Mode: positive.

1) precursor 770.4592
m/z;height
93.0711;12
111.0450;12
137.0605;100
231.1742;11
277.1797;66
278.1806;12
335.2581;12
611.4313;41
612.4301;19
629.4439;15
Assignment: Mass differences fit C2H8NO4P to 629.4439. Small ions: 93.0711 C7H9+.

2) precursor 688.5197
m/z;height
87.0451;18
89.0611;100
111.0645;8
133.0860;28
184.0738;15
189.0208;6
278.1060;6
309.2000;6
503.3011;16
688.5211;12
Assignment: Ion formula probably C34H74NO12+.
Ranked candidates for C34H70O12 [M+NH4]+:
CCCCCCCCCCCCOCCOCCOCCOCCOCCOCCOCCOCCOCCOCCOCCO (0.20)
something else (0.80)
Peaks:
87.0451 C4H7O2+
89.0611 C4H9O2+
133.0860 C6H13O3+
184.0738 C9H12O4+•
688.5211 C34H74NO12+ (precursor)

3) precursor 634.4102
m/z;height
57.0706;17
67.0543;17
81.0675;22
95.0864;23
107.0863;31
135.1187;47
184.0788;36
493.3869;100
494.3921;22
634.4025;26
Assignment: Ion formula probably C32H61NO9P+.
Peaks:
57.0706 C4H9+
67.0543 C5H7+
95.0864 C7H11+
107.0863 C8H11+
135.1187 C10H15+
493.3869 C30H54O3P+

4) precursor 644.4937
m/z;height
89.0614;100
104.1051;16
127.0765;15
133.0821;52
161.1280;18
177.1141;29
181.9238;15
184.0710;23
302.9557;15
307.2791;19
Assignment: [M+NH4]+ of C32H66O11; a weak lead is CCCCCCCCCCCCOCCOCCOCCOCCOCCOCCOCCOCCOCCOCCO or something close to it.

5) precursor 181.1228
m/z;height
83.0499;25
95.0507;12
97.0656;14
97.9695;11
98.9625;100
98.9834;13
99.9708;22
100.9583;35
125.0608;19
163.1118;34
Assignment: The ion is C11H17O2+. May be an in-source fragment. Some main peaks are unassigned, so the spectrum may be mixed.

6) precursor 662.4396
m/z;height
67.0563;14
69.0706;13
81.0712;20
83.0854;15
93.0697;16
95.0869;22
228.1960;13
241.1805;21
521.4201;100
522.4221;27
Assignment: Mass differences fit C2H8NO4P to 521.4201. Small ions: 95.0869 C7H11+, 83.0854 C6H11+, 81.0712 C6H9+, 69.0706 C5H9+.

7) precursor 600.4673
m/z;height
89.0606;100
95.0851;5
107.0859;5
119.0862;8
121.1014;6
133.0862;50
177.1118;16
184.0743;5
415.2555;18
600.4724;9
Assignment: Likely Polidocanol, CCCCCCCCCCCCOCCOCCOCCOCCOCCOCCOCCOCCOCCO or a close isomer (C30H62O10, [M+NH4]+).
Ranked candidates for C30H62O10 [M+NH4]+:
Polidocanol, CCCCCCCCCCCCOCCOCCOCCOCCOCCOCCOCCOCCOCCO (0.81)
something else (0.19)
Peaks:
89.0606 C4H9O2+
95.0851 C7H11+
107.0859 C8H11+
119.0862 C9H11+
121.1014 C9H13+
133.0862 C6H13O3+
415.2555 C18H39O10+
600.4724 C30H66NO10+ (precursor)

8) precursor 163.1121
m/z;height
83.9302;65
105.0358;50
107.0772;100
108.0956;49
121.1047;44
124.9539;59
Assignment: Ion formula probably C11H15O+. This ion alone may not settle the call. Some main peaks are unassigned, so the spectrum may be mixed.

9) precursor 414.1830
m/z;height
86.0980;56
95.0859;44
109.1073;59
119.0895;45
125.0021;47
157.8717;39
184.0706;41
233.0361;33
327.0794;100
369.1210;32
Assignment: Small ions: 95.0859 C7H11+, 86.0980 C5H12N+.

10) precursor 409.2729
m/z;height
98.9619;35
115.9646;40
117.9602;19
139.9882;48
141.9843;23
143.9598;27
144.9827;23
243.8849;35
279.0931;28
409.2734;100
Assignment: The ion is C27H37O3+. This scan alone may not settle the call. Some main peaks are unassigned, so the spectrum may be mixed.

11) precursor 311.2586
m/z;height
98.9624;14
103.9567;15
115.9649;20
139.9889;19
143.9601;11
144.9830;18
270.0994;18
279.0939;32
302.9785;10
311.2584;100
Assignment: The ion is C19H35O3+. This scan alone may not settle the call. Some main peaks are unassigned, so the spectrum may be mixed.

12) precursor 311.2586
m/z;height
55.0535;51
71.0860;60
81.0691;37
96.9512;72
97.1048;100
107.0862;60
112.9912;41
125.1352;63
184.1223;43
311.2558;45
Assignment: Ion formula probably C19H35O3+. Some main peaks are unassigned, so the spectrum may be mixed.

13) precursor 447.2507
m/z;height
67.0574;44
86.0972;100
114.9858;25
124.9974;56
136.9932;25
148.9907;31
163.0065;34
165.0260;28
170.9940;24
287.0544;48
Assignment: Small ions: 86.0972 C5H12N+.

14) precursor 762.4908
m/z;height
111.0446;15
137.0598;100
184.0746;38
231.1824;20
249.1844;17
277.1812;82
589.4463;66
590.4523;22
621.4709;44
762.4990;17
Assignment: Mass differences fit C2H8NO4P to 621.4709.

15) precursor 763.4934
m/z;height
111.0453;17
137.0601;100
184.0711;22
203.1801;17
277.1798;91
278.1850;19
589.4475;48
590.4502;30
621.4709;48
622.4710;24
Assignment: Small ions: 111.0453 C6H7O2+.

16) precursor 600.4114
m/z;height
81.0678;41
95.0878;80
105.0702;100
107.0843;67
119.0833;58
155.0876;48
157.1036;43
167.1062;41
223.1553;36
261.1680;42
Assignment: Small ions: 155.0876 C12H11+, 105.0702 C8H9+.

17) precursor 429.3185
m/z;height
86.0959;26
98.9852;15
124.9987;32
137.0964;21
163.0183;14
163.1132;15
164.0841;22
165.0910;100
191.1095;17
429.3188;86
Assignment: Small ions: 163.1132 C11H15O+, 86.0959 C5H12N+. Often a marker: 86.0959 (leucine or isoleucine immonium); isomers are possible.

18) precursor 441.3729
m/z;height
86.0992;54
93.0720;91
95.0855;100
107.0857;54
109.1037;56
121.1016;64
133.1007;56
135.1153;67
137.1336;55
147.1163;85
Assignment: Small ions: 137.1336 C10H17+, 121.1016 C9H13+, 107.0857 C8H11+, 95.0855 C7H11+.

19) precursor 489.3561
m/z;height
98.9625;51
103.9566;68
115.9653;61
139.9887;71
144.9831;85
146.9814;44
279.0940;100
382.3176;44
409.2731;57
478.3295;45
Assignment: Unassigned.

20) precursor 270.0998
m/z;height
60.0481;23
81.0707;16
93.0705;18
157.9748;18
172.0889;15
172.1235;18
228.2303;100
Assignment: Mass differences fit H3PO4 to 172.1235. Small ions: 93.0705 C7H9+, 81.0707 C6H9+.

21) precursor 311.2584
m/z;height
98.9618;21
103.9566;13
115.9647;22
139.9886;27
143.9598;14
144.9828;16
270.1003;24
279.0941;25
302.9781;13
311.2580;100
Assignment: The ion is C19H35O3+. This scan alone may not settle the call. Some main peaks are unassigned, so the spectrum may be mixed.

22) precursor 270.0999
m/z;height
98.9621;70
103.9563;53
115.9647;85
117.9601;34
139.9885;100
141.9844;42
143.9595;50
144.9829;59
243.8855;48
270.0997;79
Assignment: Unassigned.

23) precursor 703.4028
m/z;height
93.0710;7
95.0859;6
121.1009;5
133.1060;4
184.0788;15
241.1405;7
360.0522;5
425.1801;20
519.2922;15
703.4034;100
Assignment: Small ions: 95.0859 C7H11+, 93.0710 C7H9+.

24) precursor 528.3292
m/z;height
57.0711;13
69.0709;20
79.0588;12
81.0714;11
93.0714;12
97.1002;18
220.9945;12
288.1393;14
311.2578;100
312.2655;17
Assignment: Small ions: 93.0714 C7H9+, 81.0714 C6H9+, 69.0709 C5H9+, 57.0711 C4H9+.

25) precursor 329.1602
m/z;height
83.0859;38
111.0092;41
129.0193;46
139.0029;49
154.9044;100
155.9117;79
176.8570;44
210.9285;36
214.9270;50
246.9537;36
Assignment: Ion formula probably C16H25O7+. Some main peaks are unassigned, so the spectrum may be mixed.

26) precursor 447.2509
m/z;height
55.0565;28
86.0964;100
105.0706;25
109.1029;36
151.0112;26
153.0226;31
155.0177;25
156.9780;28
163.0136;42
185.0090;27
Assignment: Small ions: 109.1029 C8H13+, 105.0706 C8H9+, 86.0964 C5H12N+. Often a marker: 86.0964 (leucine or isoleucine immonium); isomers are possible.

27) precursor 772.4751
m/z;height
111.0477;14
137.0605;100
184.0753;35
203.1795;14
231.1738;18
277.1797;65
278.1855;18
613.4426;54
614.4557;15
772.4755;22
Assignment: Unknown.

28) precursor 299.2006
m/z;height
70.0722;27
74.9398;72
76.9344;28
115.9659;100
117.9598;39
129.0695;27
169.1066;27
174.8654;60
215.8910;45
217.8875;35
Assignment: Ion formula probably C20H27O2+. Some main peaks are unassigned, so the spectrum may be mixed.

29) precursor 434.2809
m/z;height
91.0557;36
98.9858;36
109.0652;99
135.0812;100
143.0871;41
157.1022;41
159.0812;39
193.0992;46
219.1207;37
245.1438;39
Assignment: Small ions: 157.1022 C12H13+, 143.0871 C11H11+, 91.0557 C7H7+. Often a marker: 91.0557 (benzyl or tropylium); isomers are possible.

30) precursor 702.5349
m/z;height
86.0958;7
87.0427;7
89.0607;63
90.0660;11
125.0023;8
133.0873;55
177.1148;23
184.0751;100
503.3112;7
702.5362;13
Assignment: Small ions: 133.0873 C6H13O3+, 89.0607 C4H9O2+, 86.0958 C5H12N+. Often a marker: 133.0873 (polyethylene glycol unit), 89.0607 (polyethylene glycol unit); isomers are possible.

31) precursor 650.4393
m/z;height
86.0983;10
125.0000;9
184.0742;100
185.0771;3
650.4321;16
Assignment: Tentatively the lipid PC 25:1;O (C33H65NO9P, [M]+).
Peaks:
125.0000 C2H6O4P+
184.0742 C5H15NO4P+

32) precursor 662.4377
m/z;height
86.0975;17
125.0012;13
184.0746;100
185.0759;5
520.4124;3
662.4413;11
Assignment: Probably PS O-28:2, C34H64NO9P, as [M+H]+.
Peaks:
86.0975 C5H12N+
125.0012 C2H6O4P+
184.0746 C5H15NO4P+
662.4413 C34H65NO9P+ (precursor)

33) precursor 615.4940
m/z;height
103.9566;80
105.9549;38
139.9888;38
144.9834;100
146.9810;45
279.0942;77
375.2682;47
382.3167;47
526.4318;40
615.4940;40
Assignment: No confident match or formula.

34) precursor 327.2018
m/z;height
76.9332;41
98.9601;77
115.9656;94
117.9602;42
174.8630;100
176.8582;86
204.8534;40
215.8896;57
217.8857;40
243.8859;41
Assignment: Ion formula probably C14H31O8+. Some main peaks are unassigned, so the spectrum may be mixed.
